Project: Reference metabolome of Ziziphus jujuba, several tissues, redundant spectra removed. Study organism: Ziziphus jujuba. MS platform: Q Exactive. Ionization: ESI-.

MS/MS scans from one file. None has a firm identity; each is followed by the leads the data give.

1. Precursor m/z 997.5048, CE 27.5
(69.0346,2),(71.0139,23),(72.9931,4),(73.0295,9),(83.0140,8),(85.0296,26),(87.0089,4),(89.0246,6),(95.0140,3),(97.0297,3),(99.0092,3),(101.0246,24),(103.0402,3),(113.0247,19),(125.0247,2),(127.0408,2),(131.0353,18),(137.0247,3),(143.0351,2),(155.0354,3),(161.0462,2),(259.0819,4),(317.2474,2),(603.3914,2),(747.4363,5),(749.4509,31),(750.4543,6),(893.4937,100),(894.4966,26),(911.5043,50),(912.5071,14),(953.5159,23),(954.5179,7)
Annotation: Precursor loses CO2 to 953.5159. Low-mass fragments fit 131.0353 C5H7O4-, 113.0247 C5H5O3-, 101.0246 C4H5O3-, 89.0246 C3H5O3-, 85.0296 C4H5O2-, 83.0140 C4H3O2-, 73.0295 C3H5O2-, 71.0139 C3H3O2-. Often a marker: 113.0247 (hexuronic acid or hexose fragment); isomers are possible. No formula scored well. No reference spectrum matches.

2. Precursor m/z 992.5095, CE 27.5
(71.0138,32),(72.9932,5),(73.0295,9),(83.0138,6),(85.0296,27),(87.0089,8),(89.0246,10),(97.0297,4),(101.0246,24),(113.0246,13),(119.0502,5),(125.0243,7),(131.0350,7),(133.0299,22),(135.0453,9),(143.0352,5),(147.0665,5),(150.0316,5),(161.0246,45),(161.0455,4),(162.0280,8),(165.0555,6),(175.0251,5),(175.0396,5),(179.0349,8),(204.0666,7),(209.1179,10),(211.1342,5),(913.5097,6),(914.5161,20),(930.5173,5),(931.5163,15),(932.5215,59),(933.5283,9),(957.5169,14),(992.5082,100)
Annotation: Low-mass fragments fit 161.0455 C6H9O5-, 150.0316 C6H4N3O2-, 147.0665 C6H11O4-, 143.0352 C6H7O4-, 131.0350 C5H7O4-, 125.0243 C6H5O3-, 113.0246 C5H5O3-, 101.0246 C4H5O3-, 97.0297 C5H5O2-, 89.0246 C3H5O3-, 87.0089 C3H3O3-, 85.0296 C4H5O2-, 83.0138 C4H3O2-, 73.0295 C3H5O2-, 72.9932 C2HO3-, 71.0138 C3H3O2-. Often a marker: 113.0246 (hexuronic acid or hexose fragment), 89.0246 (lactate); isomers are possible. No formula scored well. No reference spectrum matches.

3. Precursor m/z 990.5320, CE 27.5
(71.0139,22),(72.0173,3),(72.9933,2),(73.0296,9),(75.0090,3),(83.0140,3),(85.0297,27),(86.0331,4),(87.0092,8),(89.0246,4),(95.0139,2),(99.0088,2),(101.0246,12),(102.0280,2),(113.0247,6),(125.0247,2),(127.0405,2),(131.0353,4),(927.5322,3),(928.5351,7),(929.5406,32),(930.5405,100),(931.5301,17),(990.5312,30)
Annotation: Low-mass fragments fit 113.0247 C5H5O3-, 101.0246 C4H5O3-, 87.0092 C3H3O3-, 85.0297 C4H5O2-, 73.0296 C3H5O2-, 71.0139 C3H3O2-. No formula scored well. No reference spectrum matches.

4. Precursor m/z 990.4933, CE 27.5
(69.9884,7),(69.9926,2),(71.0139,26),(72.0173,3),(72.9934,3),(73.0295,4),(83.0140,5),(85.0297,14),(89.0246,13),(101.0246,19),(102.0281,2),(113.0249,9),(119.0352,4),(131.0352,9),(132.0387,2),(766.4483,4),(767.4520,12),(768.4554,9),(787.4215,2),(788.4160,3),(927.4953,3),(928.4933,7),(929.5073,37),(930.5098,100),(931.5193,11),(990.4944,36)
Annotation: Low-mass fragments fit 131.0352 C5H7O4-, 113.0249 C5H5O3-, 101.0246 C4H5O3-, 89.0246 C3H5O3-, 85.0297 C4H5O2-, 71.0139 C3H3O2-. No formula scored well. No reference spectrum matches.

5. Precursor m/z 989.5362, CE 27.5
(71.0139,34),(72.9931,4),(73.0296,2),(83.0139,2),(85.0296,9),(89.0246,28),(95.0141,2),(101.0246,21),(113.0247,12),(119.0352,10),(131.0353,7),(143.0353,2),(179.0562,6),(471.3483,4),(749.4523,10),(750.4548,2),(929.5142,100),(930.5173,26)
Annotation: Low-mass fragments fit 131.0353 C5H7O4-, 119.0352 C4H7O4-, 113.0247 C5H5O3-, 101.0246 C4H5O3-, 89.0246 C3H5O3-, 85.0296 C4H5O2-, 71.0139 C3H3O2-. Often a marker: 89.0246 (lactate); isomers are possible. No formula scored well. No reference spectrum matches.

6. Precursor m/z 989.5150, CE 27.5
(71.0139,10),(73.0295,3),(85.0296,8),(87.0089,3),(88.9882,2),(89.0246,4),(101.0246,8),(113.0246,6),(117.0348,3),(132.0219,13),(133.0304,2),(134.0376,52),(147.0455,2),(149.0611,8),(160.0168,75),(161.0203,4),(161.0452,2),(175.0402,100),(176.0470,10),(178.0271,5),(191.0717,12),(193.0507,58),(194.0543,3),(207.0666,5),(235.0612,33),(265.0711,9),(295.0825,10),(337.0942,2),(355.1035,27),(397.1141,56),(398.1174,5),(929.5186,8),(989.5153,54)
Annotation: Low-mass fragments fit 113.0246 C5H5O3-, 101.0246 C4H5O3-, 85.0296 C4H5O2-, 71.0139 C3H3O2-. No formula scored well. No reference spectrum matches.

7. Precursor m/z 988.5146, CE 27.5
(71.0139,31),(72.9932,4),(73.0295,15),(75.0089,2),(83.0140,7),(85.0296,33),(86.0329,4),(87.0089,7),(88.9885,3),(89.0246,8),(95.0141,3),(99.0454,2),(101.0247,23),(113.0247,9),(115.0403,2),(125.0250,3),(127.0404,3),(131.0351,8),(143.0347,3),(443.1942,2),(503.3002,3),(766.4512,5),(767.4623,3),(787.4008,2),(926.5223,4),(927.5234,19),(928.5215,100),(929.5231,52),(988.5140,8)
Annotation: Low-mass fragments fit 131.0351 C5H7O4-, 113.0247 C5H5O3-, 101.0247 C4H5O3-, 89.0246 C3H5O3-, 87.0089 C3H3O3-, 85.0296 C4H5O2-, 83.0140 C4H3O2-, 73.0295 C3H5O2-, 71.0139 C3H3O2-. No formula scored well. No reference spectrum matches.

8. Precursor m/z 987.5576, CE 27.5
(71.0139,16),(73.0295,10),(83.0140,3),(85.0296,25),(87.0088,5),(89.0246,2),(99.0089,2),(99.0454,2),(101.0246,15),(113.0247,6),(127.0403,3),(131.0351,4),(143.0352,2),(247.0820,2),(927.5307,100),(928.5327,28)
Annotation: Low-mass fragments fit 113.0247 C5H5O3-, 101.0246 C4H5O3-, 85.0296 C4H5O2-, 73.0295 C3H5O2-, 71.0139 C3H3O2-. No formula scored well. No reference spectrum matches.

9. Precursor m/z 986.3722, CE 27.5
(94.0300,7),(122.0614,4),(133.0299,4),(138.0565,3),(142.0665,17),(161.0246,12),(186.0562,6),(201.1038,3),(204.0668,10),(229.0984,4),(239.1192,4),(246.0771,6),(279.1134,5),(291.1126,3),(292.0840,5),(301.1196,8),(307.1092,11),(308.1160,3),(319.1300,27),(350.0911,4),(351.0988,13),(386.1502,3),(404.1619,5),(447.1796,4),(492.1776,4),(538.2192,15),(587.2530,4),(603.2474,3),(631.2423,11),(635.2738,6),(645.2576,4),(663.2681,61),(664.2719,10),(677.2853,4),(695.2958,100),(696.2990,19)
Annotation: Low-mass fragments fit 142.0665 C10H8N-, 94.0300 C5H4NO-. No formula scored well. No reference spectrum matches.

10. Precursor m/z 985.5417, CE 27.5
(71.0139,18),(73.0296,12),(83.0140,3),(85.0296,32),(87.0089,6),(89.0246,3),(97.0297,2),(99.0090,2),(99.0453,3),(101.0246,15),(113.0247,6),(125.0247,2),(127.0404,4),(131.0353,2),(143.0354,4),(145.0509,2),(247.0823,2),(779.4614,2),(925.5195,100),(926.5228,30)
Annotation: Ion formula probably C56H77N2O13-.

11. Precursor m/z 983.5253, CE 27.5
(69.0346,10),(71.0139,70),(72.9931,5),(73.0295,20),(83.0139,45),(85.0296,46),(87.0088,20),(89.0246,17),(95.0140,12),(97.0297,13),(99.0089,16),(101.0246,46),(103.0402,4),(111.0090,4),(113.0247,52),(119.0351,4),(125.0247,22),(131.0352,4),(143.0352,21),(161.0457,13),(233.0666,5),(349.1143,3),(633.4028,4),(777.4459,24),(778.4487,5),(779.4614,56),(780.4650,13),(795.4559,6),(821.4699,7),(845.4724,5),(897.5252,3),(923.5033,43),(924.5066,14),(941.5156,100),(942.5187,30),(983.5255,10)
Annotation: Precursor loses C2H2O to 941.5156. Low-mass fragments fit 161.0457 C6H9O5-, 143.0352 C6H7O4-, 125.0247 C6H5O3-, 113.0247 C5H5O3-, 101.0246 C4H5O3-, 99.0089 C4H3O3-, 97.0297 C5H5O2-, 95.0140 C5H3O2-, 89.0246 C3H5O3-, 87.0088 C3H3O3-, 85.0296 C4H5O2-, 83.0139 C4H3O2-, 73.0295 C3H5O2-, 72.9931 C2HO3-, 71.0139 C3H3O2-, 69.0346 C4H5O-. Often a marker: 113.0247 (hexuronic acid or hexose fragment), 89.0246 (lactate); isomers are possible. No formula scored well. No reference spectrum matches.

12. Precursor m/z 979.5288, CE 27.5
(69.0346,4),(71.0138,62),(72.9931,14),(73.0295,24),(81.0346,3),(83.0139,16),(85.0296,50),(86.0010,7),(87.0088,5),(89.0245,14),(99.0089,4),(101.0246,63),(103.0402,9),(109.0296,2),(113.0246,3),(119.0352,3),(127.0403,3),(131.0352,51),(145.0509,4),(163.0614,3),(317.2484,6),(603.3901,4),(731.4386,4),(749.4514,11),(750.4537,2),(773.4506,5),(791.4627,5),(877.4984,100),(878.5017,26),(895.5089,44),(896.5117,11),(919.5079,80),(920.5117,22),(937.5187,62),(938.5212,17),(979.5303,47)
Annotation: Precursor loses C2H2O to 937.5187, C2H4O2 to 919.5079. Low-mass fragments fit 131.0352 C5H7O4-, 103.0402 C4H7O3-, 101.0246 C4H5O3-, 89.0245 C3H5O3-, 85.0296 C4H5O2-, 83.0139 C4H3O2-, 73.0295 C3H5O2-, 72.9931 C2HO3-, 71.0138 C3H3O2-. No formula scored well. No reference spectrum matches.

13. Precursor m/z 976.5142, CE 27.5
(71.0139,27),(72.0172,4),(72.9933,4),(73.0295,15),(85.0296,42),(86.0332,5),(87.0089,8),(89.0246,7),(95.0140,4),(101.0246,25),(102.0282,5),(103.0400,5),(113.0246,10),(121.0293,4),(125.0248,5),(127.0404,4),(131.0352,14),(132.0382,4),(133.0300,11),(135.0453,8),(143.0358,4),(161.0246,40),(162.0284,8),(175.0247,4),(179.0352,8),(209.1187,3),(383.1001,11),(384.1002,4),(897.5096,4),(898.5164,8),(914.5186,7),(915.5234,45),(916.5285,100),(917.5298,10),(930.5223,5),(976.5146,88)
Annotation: Low-mass fragments fit 131.0352 C5H7O4-, 113.0246 C5H5O3-, 101.0246 C4H5O3-, 89.0246 C3H5O3-, 87.0089 C3H3O3-, 85.0296 C4H5O2-, 73.0295 C3H5O2-, 71.0139 C3H3O2-. No formula scored well. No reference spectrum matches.

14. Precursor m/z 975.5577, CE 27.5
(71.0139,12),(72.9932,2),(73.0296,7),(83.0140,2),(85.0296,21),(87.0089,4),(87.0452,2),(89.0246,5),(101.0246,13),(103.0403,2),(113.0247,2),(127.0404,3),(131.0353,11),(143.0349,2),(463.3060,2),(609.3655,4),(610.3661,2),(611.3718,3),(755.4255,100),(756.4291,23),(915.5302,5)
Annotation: Low-mass fragments fit 131.0353 C5H7O4-, 101.0246 C4H5O3-, 85.0296 C4H5O2-, 73.0296 C3H5O2-, 71.0139 C3H3O2-. No formula scored well. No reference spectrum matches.

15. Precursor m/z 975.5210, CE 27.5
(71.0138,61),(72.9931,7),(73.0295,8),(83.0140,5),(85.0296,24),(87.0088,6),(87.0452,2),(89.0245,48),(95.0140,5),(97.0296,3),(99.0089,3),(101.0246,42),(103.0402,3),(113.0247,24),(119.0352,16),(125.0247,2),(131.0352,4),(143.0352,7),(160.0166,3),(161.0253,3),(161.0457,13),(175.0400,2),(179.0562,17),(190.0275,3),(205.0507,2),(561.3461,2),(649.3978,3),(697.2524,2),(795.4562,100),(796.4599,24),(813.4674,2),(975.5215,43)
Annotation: Low-mass fragments fit 161.0457 C6H9O5-, 143.0352 C6H7O4-, 119.0352 C4H7O4-, 113.0247 C5H5O3-, 101.0246 C4H5O3-, 95.0140 C5H3O2-, 89.0245 C3H5O3-, 87.0088 C3H3O3-, 85.0296 C4H5O2-, 73.0295 C3H5O2-, 72.9931 C2HO3-, 71.0138 C3H3O2-. Often a marker: 113.0247 (hexuronic acid or hexose fragment), 89.0245 (lactate); isomers are possible. No formula scored well. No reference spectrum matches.

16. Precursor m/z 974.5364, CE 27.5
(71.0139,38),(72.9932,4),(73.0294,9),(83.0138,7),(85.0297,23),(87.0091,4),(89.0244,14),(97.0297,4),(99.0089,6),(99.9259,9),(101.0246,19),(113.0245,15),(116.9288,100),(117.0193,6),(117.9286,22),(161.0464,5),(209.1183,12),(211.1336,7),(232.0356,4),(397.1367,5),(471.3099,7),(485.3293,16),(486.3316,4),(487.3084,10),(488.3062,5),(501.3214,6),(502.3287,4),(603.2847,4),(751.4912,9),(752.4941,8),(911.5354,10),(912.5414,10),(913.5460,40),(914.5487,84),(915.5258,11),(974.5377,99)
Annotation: Low-mass fragments fit 117.0193 C4H5O4-, 113.0245 C5H5O3-, 101.0246 C4H5O3-, 99.0089 C4H3O3-, 89.0244 C3H5O3-, 85.0297 C4H5O2-, 83.0138 C4H3O2-, 73.0294 C3H5O2-, 71.0139 C3H3O2-. Often a marker: 113.0245 (hexuronic acid or hexose fragment); isomers are possible. No formula scored well. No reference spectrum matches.
